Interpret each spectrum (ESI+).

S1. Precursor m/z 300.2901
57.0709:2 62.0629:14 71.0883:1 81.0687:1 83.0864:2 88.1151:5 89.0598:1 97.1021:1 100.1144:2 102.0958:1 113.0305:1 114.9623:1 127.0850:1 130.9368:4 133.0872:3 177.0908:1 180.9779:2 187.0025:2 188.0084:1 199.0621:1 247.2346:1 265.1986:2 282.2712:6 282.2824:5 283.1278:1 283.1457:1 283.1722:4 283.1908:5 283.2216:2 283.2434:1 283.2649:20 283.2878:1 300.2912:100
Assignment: The ion is C18H38NO2+. tR 136 s.

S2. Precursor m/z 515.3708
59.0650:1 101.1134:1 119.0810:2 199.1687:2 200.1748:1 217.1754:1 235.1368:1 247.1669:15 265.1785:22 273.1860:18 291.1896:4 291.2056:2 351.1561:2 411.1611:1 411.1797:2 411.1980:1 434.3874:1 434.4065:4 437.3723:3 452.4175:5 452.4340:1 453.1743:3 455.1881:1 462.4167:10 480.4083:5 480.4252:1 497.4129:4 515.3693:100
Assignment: Tentative composition C30H52NaO5+. This scan alone may not settle the call. tR 137 s.
Peak formulas, by exact mass: 515.3693 C30H52NaO5+ (precursor); 273.1860 C18H25O2+; 265.1785 C14H26NaO3+; 247.1669 C14H24NaO2+; 199.1687 C12H23O2+

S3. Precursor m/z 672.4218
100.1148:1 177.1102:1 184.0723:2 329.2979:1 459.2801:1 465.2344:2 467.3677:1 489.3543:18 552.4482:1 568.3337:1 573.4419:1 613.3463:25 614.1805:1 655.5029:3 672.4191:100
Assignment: Tentative composition C33H64NNaO9P+. tR 138 s.
Peak formulas, by exact mass: 672.4191 C33H64NNaO9P+ (precursor); 613.3463 C30H55NaO9P+ (C3H9N lost); 489.3543 C28H50NaO5+

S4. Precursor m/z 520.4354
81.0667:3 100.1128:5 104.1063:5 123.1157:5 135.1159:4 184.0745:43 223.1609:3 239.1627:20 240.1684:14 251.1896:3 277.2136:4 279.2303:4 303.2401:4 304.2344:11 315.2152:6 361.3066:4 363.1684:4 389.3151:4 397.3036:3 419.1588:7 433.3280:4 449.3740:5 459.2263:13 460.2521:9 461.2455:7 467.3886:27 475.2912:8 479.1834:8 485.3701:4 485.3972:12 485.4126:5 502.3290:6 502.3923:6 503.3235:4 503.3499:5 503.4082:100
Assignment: Precursor loses NH3 to 503.4082, H2O + NH3 to 485.3972. Fragments with one fitting formula: 104.1063 C5H14NO+, 100.1128 C6H14N+. tR 145 s.

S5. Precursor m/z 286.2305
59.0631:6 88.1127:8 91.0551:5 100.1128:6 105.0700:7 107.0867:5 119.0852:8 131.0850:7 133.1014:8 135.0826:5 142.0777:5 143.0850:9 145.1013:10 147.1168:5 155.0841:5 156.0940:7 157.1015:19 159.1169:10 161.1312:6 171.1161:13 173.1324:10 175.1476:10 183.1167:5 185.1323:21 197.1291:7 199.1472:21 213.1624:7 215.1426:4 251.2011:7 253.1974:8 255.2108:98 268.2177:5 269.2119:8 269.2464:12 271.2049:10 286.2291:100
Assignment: Fragments with one fitting formula: 100.1128 C6H14N+, 91.0551 C7H7+, 88.1127 C5H14N+. tR 153 s.

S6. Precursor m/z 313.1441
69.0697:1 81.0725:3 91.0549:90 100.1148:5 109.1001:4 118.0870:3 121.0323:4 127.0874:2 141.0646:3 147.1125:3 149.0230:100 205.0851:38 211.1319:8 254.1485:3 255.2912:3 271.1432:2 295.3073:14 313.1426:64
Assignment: [M+H]+ of C19H20O4; probably Benzyl butyl phthalate, CCCCOC(=O)c1ccccc1C(=O)OCc1ccccc1 or a near isomer. tR 155 s.
Structure candidates for C19H20O4 [M+H]+, most likely first: Benzyl butyl phthalate, CCCCOC(=O)c1ccccc1C(=O)OCc1ccccc1 0.44; something else 0.56
Peak formulas, by exact mass: 313.1426 C19H21O4+ (precursor); 205.0851 C12H13O3+; 149.0230 C8H5O3+; 91.0549 C7H7+

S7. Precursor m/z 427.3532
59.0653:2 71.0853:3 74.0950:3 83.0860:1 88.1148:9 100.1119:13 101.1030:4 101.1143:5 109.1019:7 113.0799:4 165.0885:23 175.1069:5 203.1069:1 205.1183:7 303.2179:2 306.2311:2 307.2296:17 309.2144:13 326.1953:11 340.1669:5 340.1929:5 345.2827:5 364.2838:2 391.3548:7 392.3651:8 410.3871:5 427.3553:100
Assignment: Fragments with one fitting formula: 109.1019 C8H13+, 100.1119 C6H14N+, 83.0860 C6H11+, 71.0853 C5H11+. tR 155 s.

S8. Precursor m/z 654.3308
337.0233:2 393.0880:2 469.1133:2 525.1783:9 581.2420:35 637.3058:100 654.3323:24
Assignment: [M+NH4]+ of C33H50O8P2; best candidate, uncertain: CC(C)(C)c1ccc(OP2(=O)OCC3(CO2)COP(=O)(Oc2ccc(C(C)(C)C)cc2C(C)(C)C)OC3)c(C(C)(C)C)c1. tR 156 s.
Structure candidates for C33H50O8P2 [M+NH4]+, most likely first: CC(C)(C)c1ccc(OP2(=O)OCC3(CO2)COP(=O)(Oc2ccc(C(C)(C)C)cc2C(C)(C)C)OC3)c(C(C)(C)C)c1 0.63; something else 0.37
Peak formulas, by exact mass: 654.3323 C33H54NO8P2+ (precursor); 637.3058 C33H51O8P2+ (NH3 lost); 581.2420 C29H43O8P2+ (C4H11N lost); 525.1783 C25H35O8P2+

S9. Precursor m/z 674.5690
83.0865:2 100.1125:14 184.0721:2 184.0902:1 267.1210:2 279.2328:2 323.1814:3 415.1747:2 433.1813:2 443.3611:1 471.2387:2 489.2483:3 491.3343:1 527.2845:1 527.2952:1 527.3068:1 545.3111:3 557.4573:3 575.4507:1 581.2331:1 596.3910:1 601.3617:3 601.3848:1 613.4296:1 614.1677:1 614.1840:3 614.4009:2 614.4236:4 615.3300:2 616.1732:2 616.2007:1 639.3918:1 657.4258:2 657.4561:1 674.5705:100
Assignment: Tentative composition C42H76NO5+. This scan alone may not settle the call. tR 156 s.

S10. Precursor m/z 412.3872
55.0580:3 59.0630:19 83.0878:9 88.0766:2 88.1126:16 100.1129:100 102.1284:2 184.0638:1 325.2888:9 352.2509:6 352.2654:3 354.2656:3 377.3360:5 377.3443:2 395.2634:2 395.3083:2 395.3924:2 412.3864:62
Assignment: Fragments with one fitting formula: 100.1129 C6H14N+, 88.1126 C5H14N+. tR 158 s.

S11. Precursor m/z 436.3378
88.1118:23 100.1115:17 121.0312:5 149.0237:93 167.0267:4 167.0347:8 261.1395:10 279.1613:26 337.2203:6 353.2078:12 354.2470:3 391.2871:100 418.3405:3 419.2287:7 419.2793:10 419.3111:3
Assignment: Fragments with one fitting formula: 100.1115 C6H14N+, 88.1118 C5H14N+. tR 158 s.

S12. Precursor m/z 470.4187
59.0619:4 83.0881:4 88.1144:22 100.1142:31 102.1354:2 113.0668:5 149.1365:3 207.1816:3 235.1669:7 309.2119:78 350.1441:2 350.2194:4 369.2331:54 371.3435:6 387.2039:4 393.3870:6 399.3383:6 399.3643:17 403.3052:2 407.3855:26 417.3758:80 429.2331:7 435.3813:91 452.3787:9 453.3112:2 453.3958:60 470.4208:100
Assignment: The ion is C28H56NO4+. This scan alone may not settle the call. tR 158 s.

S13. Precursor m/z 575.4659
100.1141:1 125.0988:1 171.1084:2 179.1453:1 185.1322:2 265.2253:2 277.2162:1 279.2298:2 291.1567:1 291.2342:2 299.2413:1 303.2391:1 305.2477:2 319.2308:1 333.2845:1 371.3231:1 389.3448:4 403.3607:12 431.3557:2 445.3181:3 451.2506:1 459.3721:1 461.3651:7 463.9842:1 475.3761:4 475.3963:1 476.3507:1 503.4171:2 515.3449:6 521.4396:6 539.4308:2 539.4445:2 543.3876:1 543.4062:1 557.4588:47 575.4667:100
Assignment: Tentative composition C36H63O5+. This scan alone may not settle the call. tR 159 s.
Peak formulas, by exact mass: 575.4667 C36H63O5+ (precursor); 557.4588 C36H61O4+ (H2O lost); 539.4445 C36H59O3+ (2 H2O lost); 475.3761 C30H51O4+; 461.3651 C29H49O4+

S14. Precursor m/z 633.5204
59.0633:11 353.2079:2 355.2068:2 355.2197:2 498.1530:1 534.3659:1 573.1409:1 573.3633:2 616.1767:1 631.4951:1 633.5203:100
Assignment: The ion is C38H69N2O5+. Another ion of the same compound would help confirm this. tR 159 s.

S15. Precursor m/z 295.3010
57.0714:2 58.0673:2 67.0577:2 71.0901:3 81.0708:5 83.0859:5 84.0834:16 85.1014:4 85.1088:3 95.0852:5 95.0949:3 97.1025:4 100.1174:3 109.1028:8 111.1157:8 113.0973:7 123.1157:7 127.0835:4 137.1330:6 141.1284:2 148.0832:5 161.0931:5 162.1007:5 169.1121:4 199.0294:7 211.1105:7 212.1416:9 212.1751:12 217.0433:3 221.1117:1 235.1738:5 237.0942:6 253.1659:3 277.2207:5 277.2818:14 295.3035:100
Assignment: Fragments with one fitting formula: 141.1284 C9H17O+, 137.1330 C10H17+, 95.0852 C7H11+, 85.1014 C6H13+, 83.0859 C6H11+, 81.0708 C6H9+. tR 160 s.

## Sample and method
Run type: pooled QC
Method: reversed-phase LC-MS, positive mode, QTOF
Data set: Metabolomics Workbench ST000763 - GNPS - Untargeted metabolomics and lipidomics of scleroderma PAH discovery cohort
